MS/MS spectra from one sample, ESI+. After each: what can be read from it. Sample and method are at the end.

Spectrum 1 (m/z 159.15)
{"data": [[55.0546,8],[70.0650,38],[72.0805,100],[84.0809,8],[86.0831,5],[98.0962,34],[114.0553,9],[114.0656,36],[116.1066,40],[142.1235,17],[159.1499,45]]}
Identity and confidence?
Fragments with one fitting formula: 116.1066 C6H14NO+, 98.0962 C6H12N+, 84.0809 C5H10N+, 72.0805 C4H10N+, 70.0650 C4H8N+, 55.0546 C4H7+. Eluted at 523 s.

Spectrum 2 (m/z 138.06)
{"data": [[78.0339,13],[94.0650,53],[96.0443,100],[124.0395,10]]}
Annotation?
No confident match or formula. Eluted at 524 s.

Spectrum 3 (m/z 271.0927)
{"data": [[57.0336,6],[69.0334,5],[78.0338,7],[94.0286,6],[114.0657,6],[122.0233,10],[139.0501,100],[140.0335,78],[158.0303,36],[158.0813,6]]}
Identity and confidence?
Fragments with one fitting formula: 158.0813 C7H12NO3+, 139.0501 C6H7N2O2+, 122.0233 C6H4NO2+, 94.0286 C5H4NO+, 78.0338 C5H4N+, 69.0334 C4H5O+, 57.0336 C3H5O+. Eluted at 523 s.

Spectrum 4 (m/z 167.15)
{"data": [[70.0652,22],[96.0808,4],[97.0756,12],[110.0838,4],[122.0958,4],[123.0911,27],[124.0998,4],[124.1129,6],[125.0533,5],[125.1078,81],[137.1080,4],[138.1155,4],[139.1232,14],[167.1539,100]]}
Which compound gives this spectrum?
No confident match or formula. Eluted at 522 s.

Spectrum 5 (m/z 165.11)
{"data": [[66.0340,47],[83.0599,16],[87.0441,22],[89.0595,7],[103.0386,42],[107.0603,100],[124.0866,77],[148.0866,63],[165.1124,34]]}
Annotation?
Fragments with one fitting formula: 89.0595 C4H9O2+, 83.0599 C4H7N2+. Eluted at 524 s.

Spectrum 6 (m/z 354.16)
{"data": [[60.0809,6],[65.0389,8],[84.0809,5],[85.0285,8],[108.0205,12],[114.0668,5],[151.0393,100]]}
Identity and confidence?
Fragments with one fitting formula: 85.0285 C4H5O2+, 84.0809 C5H10N+, 65.0389 C5H5+, 60.0809 C3H10N+. Eluted at 522 s.

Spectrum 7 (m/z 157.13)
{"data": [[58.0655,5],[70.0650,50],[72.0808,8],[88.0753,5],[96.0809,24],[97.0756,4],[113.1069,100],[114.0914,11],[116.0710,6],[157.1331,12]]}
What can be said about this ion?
Fragments with one fitting formula: 113.1069 C6H13N2+. Eluted at 523 s.

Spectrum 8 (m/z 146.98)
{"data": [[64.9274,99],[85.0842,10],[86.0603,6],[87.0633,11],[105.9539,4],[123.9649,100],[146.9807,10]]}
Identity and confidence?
Reads as inorganic or metal-containing ion. Eluted at 524 s.

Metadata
Organism: Homo sapiens
MS platform: Q Exactive
Preparation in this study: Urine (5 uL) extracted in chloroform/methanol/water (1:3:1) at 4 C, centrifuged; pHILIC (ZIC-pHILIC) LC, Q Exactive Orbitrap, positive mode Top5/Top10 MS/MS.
Run details: material: urine; extract: chloroform/methanol/water (1:3:1); method: pHILIC, Q Exactive, positive mode MS/MS; smoking: NonSmoker; clinical group: resistant hypertension patients
Project: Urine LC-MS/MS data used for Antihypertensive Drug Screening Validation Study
